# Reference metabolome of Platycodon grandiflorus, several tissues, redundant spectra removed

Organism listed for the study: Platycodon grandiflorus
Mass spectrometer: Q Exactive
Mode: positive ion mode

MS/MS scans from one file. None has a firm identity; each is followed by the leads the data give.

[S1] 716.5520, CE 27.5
55.055, 3.1%
57.071, 29.6% "C4H9+"
67.055, 2.3%
69.071, 5.3% "C5H9+"
71.086, 28.1% "C5H11+"
73.066, 7.1% "C4H9O+"
83.086, 4.9% "C6H11+"
85.102, 16.9% "C6H13+"
87.045, 8.3% "C4H7O2+"
89.060, 100.0% "C4H9O2+"
97.102, 5.1% "C7H13+"
99.117, 2.1%
107.071, 4.3% "C4H11O3+"
111.117, 3.3%
117.091, 6.7% "C6H13O2+"
130.086, 2.0%
131.071, 3.4%
133.086, 50.2% "C6H13O3+"
141.164, 2.0%
161.117, 2.1%
175.097, 2.3%
177.112, 20.0% "C8H17O4+"
197.227, 2.8%
221.139, 4.4% "C10H21O5+"
241.253, 2.6%
285.279, 4.4% "C18H37O2+"
287.055, 6.2%
288.059, 4.3%
329.305, 2.2%
699.530, 2.7%
716.551, 2.3% "C36H78NO12+ precursor"
Result: [M+NH4]+ of C36H74O12; a weak lead is CCCCCCCCCCCCCCOCCOCCOCCOCCOCCOCCOCCOCCOCCOCCOCCO or something close to it. Confidence 0.55.
Structure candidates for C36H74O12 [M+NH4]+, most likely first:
  CCCCCCCCCCCCCCOCCOCCOCCOCCOCCOCCOCCOCCOCCOCCOCCO: 0.55
  something else: 0.45

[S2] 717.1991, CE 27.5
56.966, 7.6%
79.055, 6.8% "C6H7+"
91.055, 4.7% "C7H7+"
98.976, 31.8%
103.055, 7.9% "C8H7+"
105.070, 52.7% "C8H9+"
115.055, 9.2% "C9H7+"
116.986, 11.1%
118.042, 4.6%
133.065, 50.4% "C9H9O+"
143.060, 4.7%
161.060, 100.0% "C10H9O2+"
162.064, 6.0%
167.070, 11.9% "C9H11O3+"
175.028, 8.6%
193.086, 32.7% "C11H13O3+"
201.006, 11.3%
217.039, 10.3%
219.017, 18.2%
222.020, 6.3%
231.042, 23.0% "C11H12KO3+"
237.028, 5.0%
243.018, 21.0%
252.030, 13.8%
261.028, 7.7%
267.055, 4.6%
270.042, 5.1%
281.033, 6.4%
303.040, 6.7%
363.068, 85.0%
375.076, 14.6%
381.070, 6.6%
493.143, 5.7% "C16H29O17+"
525.121, 23.3%
555.139, 18.8%
717.198, 93.9% "C29H42KO18+ precursor"
Result: [M+K]+ of C29H42O18; a weak lead is Tangshenoside I, COc1cc(C=CCOC(=O)CC(C)(CC(=O)O)OC2OC(CO)C(O)C(O)C2O)cc(OC)c1OC1OC(CO)C(O)C(O)C1O or something close to it. Confidence 0.50.
Structure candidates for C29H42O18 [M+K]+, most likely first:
  Tangshenoside I, COc1cc(C=CCOC(=O)CC(C)(CC(=O)O)OC2OC(CO)C(O)C(O)C2O)cc(OC)c1OC1OC(CO)C(O)C(O)C1O: 0.26
  something else: 0.74

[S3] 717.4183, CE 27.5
53.039, 1.7% "C4H5+"
55.019, 1.1% "C3H3O+"
55.055, 1.6% "C4H7+"
57.034, 1.8% "C3H5O+"
61.029, 5.0% "C2H5O2+"
67.055, 5.2% "C5H7+"
69.034, 3.1% "C4H5O+"
69.070, 2.2% "C5H9+"
73.029, 4.8% "C3H5O2+"
79.055, 6.0% "C6H7+"
81.070, 4.8% "C6H9+"
85.029, 4.0% "C4H5O2+"
91.040, 2.8% "C3H7O3+"
91.055, 3.0% "C7H7+"
93.070, 4.8% "C7H9+"
95.086, 4.1% "C7H11+"
97.029, 3.4% "C5H5O2+"
99.044, 1.2% "C5H7O2+"
100.027, 1.1%
105.070, 1.5% "C8H9+"
107.086, 2.2% "C8H11+"
109.101, 2.0% "C8H13+"
121.101, 1.4% "C9H13+"
135.117, 3.2% "C10H15+"
172.868, 1.0%
193.128, 1.0%
439.193, 3.2%
519.294, 8.4% "C27H44NaO8+"
571.420, 1.4%
717.419, 100.0% "C38H62NaO11+ precursor"
Result: C38H62NaO11+; most likely C38H62O11 as [M+Na]+. No structure assigned. Confidence 0.74.
